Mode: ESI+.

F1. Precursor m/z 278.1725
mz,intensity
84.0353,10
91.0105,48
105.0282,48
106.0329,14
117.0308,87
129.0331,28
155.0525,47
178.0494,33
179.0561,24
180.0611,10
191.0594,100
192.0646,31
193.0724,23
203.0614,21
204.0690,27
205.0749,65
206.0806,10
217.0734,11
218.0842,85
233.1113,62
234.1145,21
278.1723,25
Not annotated. Elutes at 2.9 min.

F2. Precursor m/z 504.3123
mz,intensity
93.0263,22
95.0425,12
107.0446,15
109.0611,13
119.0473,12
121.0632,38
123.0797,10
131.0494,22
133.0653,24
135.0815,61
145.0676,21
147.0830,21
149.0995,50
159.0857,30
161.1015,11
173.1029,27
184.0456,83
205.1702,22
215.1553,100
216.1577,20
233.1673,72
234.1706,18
By mass alone: 173.1029 C6H13N4O2+. Elutes at 3.2 min.

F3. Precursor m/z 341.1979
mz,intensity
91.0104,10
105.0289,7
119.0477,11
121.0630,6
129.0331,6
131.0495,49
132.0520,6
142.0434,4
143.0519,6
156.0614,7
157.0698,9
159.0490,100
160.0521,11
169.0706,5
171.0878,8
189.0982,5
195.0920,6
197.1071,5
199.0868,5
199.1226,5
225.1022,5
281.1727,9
By mass alone: 171.0878 C6H11N4O2+, 129.0331 C9H5O+. Elutes at 3.4 min.

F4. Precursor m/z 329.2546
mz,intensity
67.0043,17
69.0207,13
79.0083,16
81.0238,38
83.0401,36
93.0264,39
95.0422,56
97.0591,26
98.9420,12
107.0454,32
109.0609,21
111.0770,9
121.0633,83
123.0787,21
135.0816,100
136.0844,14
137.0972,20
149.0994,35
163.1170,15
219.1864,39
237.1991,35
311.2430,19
Mass differences fit H2O to 311.2430. Elutes at 3.4 min.

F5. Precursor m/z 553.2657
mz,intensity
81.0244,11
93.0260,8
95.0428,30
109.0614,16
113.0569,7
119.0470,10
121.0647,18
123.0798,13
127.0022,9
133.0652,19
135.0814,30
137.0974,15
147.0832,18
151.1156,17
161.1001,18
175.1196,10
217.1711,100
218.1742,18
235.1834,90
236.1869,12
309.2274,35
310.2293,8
By mass alone: 127.0022 C5H3O4+, 121.0647 C8H9O+. Elutes at 3.5 min.

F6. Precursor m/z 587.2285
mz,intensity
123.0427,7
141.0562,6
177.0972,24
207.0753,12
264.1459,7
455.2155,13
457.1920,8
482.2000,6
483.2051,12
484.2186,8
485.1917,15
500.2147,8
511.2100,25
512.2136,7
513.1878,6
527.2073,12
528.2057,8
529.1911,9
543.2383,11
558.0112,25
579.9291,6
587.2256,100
Mass differences fit CO2 to 543.2383, C2H4O2 to 527.2073. Elutes at 3.8 min.

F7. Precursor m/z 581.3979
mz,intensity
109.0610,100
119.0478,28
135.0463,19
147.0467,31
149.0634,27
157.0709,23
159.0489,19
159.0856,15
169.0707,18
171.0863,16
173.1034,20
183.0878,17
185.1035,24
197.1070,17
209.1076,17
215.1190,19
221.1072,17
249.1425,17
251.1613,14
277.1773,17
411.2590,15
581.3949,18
By mass alone: 173.1034 C6H13N4O2+. Elutes at 3.8 min.

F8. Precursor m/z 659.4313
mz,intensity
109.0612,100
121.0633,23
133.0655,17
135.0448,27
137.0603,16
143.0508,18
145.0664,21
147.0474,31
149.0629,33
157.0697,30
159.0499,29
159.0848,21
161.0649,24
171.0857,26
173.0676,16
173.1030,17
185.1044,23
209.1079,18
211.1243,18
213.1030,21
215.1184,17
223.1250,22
By mass alone: 173.1030 C6H13N4O2+, 137.0603 C8H9O2+. Elutes at 3.9 min.

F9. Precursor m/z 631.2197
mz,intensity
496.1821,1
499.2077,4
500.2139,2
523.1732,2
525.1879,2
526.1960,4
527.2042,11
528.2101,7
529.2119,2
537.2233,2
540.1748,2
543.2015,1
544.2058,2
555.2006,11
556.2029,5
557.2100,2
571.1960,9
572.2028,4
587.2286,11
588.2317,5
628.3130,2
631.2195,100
Likely formula C36H30N4O7 ([M+H]+, ion C36H31N4O7+). Elutes at 3.9 min.

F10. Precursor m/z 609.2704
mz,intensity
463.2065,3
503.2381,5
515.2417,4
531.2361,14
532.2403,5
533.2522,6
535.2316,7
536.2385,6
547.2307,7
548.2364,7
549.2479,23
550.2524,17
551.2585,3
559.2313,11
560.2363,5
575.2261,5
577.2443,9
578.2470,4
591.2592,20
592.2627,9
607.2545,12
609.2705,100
Ion formula probably C34H41O10+. (p = 0.82). Elutes at 3.9 min.
Peak assignments: 609.2705 C34H41O10+ precursor; 591.2592 C34H39O9+ (H2O lost); 577.2443 C33H37O9+ (CH4O lost); 575.2261 C33H35O9+ (CH6O lost); 559.2313 C33H35O8+ (CH6O2 lost); 549.2479 C32H37O8+ (C2H4O2 lost); 547.2307 C32H35O8+ (C2H6O2 lost); 535.2316 C31H35O8+ (C3H6O2 lost); 533.2522 C32H37O7+ (C2H4O3 lost); 531.2361 C32H35O7+ (C2H6O3 lost); 515.2417 C32H35O6+ (C2H6O4 lost)

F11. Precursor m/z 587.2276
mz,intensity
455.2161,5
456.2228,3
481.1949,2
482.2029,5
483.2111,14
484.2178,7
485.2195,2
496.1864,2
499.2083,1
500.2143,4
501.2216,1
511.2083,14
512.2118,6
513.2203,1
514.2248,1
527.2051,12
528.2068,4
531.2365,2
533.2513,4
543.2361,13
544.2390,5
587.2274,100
Mass differences fit CO2 to 543.2361, C2H4O2 to 527.2051. Formula candidates: C26H39N2O11S+ (85% of fragment height). Elutes at 4.0 min.

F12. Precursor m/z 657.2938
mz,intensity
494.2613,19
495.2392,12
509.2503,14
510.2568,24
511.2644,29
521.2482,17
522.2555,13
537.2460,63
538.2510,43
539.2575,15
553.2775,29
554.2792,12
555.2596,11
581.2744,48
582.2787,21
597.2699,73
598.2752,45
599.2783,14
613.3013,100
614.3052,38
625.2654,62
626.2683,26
Ion formula probably C36H41N4O8+. This ion alone may not settle the call. (p = 0.62). Elutes at 4.1 min.
Peak assignments: 625.2654 C35H37N4O7+ (CH4O lost); 613.3013 C35H41N4O6+ (CO2 lost); 597.2699 C34H37N4O6+ (C2H4O2 lost); 581.2744 C34H37N4O5+ (C2H4O3 lost); 555.2596 C32H35N4O5+; 537.2460 C29H35N3O7+•; 509.2503 C28H35N3O6+•; 495.2392 C30H31N4O3+

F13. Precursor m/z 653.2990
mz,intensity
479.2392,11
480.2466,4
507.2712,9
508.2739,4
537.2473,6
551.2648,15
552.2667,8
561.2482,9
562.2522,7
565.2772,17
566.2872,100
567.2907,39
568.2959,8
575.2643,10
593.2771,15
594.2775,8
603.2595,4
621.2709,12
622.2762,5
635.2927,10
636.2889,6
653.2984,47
Likely formula C37H40N4O7 ([M+H]+, ion C37H41N4O7+). Elutes at 4.2 min.

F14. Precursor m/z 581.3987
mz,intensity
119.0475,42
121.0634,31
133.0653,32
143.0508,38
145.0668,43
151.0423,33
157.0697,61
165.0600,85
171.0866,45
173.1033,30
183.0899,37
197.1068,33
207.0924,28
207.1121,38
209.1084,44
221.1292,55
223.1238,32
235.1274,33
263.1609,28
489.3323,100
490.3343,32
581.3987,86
By mass alone: 173.1033 C6H13N4O2+. Elutes at 4.2 min.

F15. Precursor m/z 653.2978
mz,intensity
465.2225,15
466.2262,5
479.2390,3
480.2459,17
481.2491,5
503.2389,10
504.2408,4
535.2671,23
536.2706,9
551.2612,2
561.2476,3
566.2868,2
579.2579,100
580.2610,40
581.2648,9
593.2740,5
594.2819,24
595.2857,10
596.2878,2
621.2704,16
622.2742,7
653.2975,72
Likely formula C37H40N4O7 ([M+H]+, ion C37H41N4O7+). Elutes at 4.3 min.

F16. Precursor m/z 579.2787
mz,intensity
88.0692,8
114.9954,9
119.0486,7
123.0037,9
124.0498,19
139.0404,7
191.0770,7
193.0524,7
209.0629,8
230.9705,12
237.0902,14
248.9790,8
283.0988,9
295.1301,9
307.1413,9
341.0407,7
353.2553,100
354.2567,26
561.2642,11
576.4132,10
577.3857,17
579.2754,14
Not annotated. Elutes at 5.0 min.

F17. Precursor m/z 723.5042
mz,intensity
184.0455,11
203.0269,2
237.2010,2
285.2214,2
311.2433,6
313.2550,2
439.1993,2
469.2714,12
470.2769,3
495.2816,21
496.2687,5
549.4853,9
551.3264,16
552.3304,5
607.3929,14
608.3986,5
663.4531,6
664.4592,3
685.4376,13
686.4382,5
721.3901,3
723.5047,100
Ion formula probably C39H72NaO10+. This scan alone may not settle the call. Elutes at 5.1 min.

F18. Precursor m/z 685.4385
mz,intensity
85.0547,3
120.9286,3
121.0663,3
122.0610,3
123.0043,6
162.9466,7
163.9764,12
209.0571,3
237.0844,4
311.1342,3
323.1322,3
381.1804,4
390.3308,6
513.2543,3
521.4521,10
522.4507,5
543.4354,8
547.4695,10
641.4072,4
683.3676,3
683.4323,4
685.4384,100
Ion formula probably C42H63NaO4P+. This ion alone may not settle the call. Elutes at 5.3 min.

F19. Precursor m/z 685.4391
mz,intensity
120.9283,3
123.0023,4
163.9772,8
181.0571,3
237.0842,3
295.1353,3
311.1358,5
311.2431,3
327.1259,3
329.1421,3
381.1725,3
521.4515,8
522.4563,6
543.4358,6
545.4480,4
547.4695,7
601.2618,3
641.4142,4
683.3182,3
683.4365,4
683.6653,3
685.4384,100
Ion formula probably C42H63NaO4P+. This ion alone may not settle the call. Elutes at 5.4 min.

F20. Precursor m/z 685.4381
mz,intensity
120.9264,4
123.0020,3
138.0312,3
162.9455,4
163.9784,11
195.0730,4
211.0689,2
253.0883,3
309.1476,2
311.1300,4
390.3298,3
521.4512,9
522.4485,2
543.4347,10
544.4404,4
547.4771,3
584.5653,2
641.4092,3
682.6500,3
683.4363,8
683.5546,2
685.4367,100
Ion formula probably C42H63NaO4P+. This ion alone may not settle the call. Elutes at 5.4 min.

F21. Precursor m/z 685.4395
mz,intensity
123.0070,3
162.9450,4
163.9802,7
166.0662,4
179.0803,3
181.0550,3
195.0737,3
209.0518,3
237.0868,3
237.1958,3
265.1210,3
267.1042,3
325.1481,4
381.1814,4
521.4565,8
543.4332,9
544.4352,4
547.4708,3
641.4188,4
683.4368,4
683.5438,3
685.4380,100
Ion formula probably C42H63NaO4P+. This ion alone may not settle the call. Elutes at 5.4 min.

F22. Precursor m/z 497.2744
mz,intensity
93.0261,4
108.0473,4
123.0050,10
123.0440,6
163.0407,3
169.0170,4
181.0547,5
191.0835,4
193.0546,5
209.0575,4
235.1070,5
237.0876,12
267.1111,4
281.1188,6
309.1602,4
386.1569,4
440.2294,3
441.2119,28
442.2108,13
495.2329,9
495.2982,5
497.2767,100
Mass differences fit C4H8 to 441.2119. By mass alone: 123.0440 C7H7O2+. Elutes at 5.5 min.

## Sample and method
Organism or sample type: Pseudo-nitzschia multistriata
Instrument: impact HD
Material: cells (endometabolome)
Dataset: Pseudo-nitzschia multistriata
